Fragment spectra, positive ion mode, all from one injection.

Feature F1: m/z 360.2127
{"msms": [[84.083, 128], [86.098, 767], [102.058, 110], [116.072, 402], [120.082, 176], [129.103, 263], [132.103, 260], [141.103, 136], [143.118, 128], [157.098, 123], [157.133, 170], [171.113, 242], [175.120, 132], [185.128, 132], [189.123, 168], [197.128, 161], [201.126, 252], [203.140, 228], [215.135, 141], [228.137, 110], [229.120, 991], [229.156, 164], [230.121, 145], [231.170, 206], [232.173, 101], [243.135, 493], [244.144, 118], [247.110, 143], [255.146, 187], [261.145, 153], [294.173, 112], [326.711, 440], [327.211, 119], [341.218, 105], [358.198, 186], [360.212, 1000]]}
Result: Losses from the precursor: C5H7NO3 to 231.170, C8H13NO5 to 157.133. Fragments with one fitting formula: 157.098 C7H13N2O2+, 141.103 C7H13N2O+, 132.103 C6H14NO2+, 129.103 C6H13N2O+, 120.082 C8H10N+, 116.072 C5H10NO2+. Formula: undetermined. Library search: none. tR 2.4 min.

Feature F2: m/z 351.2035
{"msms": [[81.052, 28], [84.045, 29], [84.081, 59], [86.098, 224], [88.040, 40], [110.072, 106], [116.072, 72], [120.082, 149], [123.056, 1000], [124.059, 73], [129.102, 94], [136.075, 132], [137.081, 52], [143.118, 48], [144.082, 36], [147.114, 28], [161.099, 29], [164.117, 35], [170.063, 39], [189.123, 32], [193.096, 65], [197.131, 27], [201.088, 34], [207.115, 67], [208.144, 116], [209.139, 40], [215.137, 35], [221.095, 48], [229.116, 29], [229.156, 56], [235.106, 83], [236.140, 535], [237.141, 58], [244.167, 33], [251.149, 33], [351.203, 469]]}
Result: Ion formula probably C17H27N4O4+. (p = 0.54). tR 2.4 min.
Peak formulas, by exact mass: m/z 84.081 C5H10N+; m/z 88.040 C3H6NO2+; m/z 110.072 C5H8N3+; m/z 116.072 C5H10NO2+; m/z 120.082 C8H10N+; m/z 123.056 C6H7N2O+; m/z 129.102 C6H13N2O+; m/z 143.118 C7H15N2O+; m/z 229.156 C11H21N2O3+; m/z 236.140 C12H18N3O2+; m/z 351.203 C17H27N4O4+ precursor

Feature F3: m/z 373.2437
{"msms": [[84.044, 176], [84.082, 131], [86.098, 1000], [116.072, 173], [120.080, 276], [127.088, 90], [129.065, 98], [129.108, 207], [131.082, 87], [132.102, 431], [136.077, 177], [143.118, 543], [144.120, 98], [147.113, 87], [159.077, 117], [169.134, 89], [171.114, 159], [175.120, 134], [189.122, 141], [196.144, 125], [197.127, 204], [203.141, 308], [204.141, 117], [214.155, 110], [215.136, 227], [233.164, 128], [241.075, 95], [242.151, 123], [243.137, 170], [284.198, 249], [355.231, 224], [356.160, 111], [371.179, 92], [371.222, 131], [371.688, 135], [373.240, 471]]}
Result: Likely formula C17H32N4O5 ([M+H]+, ion C17H33N4O5+). tR 2.5 min.

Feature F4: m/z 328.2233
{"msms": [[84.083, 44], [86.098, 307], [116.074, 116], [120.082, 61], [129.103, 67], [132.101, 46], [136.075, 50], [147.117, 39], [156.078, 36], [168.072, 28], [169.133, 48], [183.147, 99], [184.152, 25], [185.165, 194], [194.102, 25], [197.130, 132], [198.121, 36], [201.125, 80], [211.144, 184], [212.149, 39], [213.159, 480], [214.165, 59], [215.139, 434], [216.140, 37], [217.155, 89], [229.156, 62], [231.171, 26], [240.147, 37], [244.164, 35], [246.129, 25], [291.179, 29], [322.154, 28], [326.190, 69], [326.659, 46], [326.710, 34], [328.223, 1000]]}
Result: Likely formula C16H29N3O4 ([M+H]+, ion C16H30N3O4+). A better scan would help confirm this. (p = 0.93). tR 2.4 min.
Peak formulas, by exact mass: m/z 86.098 C5H12N+; m/z 129.103 C6H13N2O+; m/z 147.117 C11H15+; m/z 156.078 C6H10N3O2+; m/z 169.133 C9H17N2O+; m/z 185.165 C10H21N2O+; m/z 197.130 C10H17N2O2+; m/z 201.125 C9H17N2O3+; m/z 215.139 C10H19N2O3+; m/z 217.155 C10H21N2O3+; m/z 229.156 C11H21N2O3+ (C5H9NO lost); m/z 231.171 C11H23N2O3+ (C5H7NO lost); m/z 328.223 C16H30N3O4+ precursor

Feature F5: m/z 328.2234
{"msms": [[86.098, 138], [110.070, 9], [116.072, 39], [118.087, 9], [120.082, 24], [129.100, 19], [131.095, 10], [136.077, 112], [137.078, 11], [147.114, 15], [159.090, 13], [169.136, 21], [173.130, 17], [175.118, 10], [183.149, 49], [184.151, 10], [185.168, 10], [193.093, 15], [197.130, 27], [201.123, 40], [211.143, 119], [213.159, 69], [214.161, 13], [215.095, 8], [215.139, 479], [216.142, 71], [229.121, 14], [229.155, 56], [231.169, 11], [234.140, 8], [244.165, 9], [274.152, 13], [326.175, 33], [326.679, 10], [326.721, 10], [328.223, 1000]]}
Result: Likely formula C16H29N3O4 ([M+H]+, ion C16H30N3O4+). A better scan would help confirm this. (p = 0.93). tR 2.4 min.
Peak formulas, by exact mass: m/z 120.082 C8H10N+; m/z 183.149 C10H19N2O+; m/z 197.130 C10H17N2O2+; m/z 215.139 C10H19N2O3+; m/z 229.155 C11H21N2O3+ (C5H9NO lost); m/z 328.223 C16H30N3O4+ precursor

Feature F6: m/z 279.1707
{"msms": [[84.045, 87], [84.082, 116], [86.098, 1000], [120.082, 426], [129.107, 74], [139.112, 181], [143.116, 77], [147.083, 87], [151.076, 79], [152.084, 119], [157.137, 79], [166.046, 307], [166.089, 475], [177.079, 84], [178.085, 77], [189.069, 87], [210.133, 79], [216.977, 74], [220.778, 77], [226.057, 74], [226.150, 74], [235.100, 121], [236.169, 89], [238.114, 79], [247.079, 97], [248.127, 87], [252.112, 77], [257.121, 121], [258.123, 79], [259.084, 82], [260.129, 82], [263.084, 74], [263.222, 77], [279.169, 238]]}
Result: Likely formula C15H22N2O3 ([M+H]+, ion C15H23N2O3+). Much of the strong signal is not assigned to this ion. tR 2.6 min.

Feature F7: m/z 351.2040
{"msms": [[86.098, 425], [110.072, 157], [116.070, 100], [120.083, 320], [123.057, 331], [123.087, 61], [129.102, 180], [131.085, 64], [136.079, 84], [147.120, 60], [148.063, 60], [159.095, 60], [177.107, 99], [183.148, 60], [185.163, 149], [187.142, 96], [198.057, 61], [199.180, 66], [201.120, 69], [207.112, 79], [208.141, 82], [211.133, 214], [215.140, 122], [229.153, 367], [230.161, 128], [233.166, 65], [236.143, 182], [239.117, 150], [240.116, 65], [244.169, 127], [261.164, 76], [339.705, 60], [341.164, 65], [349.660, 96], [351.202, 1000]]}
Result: Ion formula probably C17H27N4O4+. A better scan would help confirm this. tR 2.6 min.

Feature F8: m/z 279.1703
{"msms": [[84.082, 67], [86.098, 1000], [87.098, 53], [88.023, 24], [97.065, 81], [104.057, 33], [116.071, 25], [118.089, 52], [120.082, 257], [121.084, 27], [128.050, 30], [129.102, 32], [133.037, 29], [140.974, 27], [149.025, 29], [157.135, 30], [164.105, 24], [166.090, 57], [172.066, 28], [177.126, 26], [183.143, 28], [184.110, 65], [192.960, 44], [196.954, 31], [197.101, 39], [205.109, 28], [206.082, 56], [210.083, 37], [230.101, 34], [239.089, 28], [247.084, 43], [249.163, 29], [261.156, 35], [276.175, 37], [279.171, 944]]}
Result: Composition C15H23N2O3+; not identified further. tR 2.6 min.

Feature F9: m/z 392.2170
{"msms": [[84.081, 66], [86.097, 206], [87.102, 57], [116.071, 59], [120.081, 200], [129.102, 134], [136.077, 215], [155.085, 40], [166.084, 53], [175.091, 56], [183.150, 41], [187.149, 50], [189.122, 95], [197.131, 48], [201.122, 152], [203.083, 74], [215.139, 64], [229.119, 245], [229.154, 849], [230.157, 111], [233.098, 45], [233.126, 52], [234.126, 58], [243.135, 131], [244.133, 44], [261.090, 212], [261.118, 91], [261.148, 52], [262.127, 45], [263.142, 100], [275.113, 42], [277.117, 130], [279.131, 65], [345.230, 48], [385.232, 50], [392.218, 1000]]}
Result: Ion formula probably C20H30N3O5+. tR 2.5 min.

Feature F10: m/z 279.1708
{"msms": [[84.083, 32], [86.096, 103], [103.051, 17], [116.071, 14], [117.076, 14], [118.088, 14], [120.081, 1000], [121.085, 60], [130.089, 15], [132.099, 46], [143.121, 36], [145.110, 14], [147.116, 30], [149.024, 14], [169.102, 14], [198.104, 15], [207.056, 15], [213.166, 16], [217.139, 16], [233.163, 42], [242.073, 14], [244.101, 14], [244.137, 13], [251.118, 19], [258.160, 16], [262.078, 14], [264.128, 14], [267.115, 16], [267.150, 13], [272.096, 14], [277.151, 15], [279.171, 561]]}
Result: [M+H]+ of C15H22N2O3; a weak lead is Phenylalanylisoleucine, CCC(C)C(NC(=O)C(N)Cc1ccccc1)C(=O)O or something close to it. A better scan would help confirm this. (p = 0.52). tR 2.5 min.
Peak formulas, by exact mass: m/z 86.096 C5H12N+; m/z 120.081 C8H10N+; m/z 279.171 C15H23N2O3+ precursor
Candidates for C15H22N2O3 [M+H]+, with the chance of each: 9% Phenylalanylisoleucine, CCC(C)C(NC(=O)C(N)Cc1ccccc1)C(=O)O; 4% CC(C)(C)C(NC(=O)C(N)Cc1ccccc1)C(=O)O; 87% other

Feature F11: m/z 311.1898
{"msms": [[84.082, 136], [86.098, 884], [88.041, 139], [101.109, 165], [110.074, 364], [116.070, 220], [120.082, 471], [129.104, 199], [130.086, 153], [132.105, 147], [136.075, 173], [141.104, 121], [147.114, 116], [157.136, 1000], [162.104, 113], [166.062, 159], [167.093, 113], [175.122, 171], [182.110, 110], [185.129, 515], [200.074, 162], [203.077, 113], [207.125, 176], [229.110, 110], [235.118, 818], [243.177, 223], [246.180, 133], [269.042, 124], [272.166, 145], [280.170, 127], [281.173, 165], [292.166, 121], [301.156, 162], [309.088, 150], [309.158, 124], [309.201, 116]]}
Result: Fragments with one fitting formula: 120.082 C8H10N+. Formula: undetermined. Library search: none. tR 2.5 min.

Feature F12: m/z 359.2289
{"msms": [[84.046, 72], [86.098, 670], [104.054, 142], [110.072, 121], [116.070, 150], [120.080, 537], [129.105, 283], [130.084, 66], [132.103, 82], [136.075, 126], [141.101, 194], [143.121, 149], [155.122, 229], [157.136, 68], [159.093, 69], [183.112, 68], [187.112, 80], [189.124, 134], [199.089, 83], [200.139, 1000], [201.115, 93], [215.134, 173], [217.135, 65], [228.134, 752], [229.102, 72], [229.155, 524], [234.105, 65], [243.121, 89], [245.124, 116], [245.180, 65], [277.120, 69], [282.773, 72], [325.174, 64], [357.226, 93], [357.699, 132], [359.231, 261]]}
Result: Composition C16H31N4O5+; not identified further. A better scan would help confirm this. tR 2.5 min.

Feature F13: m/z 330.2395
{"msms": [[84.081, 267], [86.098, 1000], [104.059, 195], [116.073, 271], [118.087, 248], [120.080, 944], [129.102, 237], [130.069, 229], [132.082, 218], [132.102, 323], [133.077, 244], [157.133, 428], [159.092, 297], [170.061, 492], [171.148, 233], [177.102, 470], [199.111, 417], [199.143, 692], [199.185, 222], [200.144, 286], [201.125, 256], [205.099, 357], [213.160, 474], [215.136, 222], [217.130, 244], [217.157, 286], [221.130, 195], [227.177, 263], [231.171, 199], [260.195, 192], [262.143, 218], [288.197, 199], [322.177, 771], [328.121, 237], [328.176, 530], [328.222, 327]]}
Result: Composition C16H32N3O4+; not identified further. A better scan would help confirm this. tR 2.6 min.

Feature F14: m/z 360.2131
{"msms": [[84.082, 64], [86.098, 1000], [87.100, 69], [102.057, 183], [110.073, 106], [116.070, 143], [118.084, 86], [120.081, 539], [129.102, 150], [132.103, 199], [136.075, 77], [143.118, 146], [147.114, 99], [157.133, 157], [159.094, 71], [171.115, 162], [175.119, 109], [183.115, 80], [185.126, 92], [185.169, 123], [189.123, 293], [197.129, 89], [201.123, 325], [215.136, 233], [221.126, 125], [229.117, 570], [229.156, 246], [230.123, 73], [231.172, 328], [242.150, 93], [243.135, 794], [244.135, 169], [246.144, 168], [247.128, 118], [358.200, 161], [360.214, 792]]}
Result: Likely formula C16H29N3O6 ([M+H]+, ion C16H30N3O6+). tR 2.4 min.

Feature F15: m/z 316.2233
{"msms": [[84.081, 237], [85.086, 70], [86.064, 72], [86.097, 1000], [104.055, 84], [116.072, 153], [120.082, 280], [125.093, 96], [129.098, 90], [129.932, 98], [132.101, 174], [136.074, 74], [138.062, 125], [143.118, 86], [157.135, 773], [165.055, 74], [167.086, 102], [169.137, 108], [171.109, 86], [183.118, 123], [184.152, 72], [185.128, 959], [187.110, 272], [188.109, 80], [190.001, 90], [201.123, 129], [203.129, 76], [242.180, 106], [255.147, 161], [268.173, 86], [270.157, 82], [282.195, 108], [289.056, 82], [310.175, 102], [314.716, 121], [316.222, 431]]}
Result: Ion formula probably C15H30N3O4+. (p = 0.55). tR 2.6 min.
Peak formulas, by exact mass: m/z 84.081 C5H10N+; m/z 86.097 C5H12N+; m/z 120.082 C8H10N+; m/z 143.118 C7H15N2O+; m/z 157.135 C8H17N2O+; m/z 165.055 C9H9O3+; m/z 167.086 C13H11+; m/z 183.118 C14H15+; m/z 185.128 C9H17N2O2+; m/z 201.123 C9H17N2O3+; m/z 203.129 C10H19O4+; m/z 255.147 C13H21NO4+•; m/z 282.195 C15H26N2O3+•; m/z 316.222 C15H30N3O4+ precursor
Candidates for C15H29N3O4 [M+H]+, with the chance of each: 15% Leu-Ala-Leu, CC(C)CC(N)C(=O)NC(C)C(=O)NC(CC(C)C)C(=O)O; 6% Ala-Ile-Leu, CCC(C)C(NC(=O)C(C)N)C(=O)NC(CC(C)C)C(=O)O; 5% Ile-Ala-Leu, CCC(C)C(N)C(=O)NC(C)C(=O)NC(CC(C)C)C(=O)O; 5% Ala-Leu-Ile, CCC(C)C(NC(=O)C(CC(C)C)NC(=O)C(C)N)C(=O)O; 5% Ala-Ile-Ile, CCC(C)C(NC(=O)C(NC(=O)C(C)N)C(C)CC)C(=O)O; 64% other

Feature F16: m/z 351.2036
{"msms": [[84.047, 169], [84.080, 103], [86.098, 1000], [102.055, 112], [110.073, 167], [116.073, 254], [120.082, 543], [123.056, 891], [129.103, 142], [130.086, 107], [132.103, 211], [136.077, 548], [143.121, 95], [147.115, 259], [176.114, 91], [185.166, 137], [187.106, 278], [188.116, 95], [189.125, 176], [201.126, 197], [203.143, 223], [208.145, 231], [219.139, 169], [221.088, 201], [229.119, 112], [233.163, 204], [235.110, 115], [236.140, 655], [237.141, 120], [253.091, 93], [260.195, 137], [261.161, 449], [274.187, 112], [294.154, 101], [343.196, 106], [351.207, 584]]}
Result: Fragments with one fitting formula: 129.103 C6H13N2O+, 123.056 C6H7N2O+, 102.055 C4H8NO2+. Formula: undetermined. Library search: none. tR 2.5 min.

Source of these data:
Source: Mus musculus
Acquired on: maXis
Sample: health: NASH, obesity, HCC; treatment: high-fat diet; extract: ethanol-water (9:1); time: 11 months; antibiotics: none; method: reverse phase C18, ESI positive, maXis Impact HD; strain: C57Bl/6; material: feces; genotype: wild type
Project: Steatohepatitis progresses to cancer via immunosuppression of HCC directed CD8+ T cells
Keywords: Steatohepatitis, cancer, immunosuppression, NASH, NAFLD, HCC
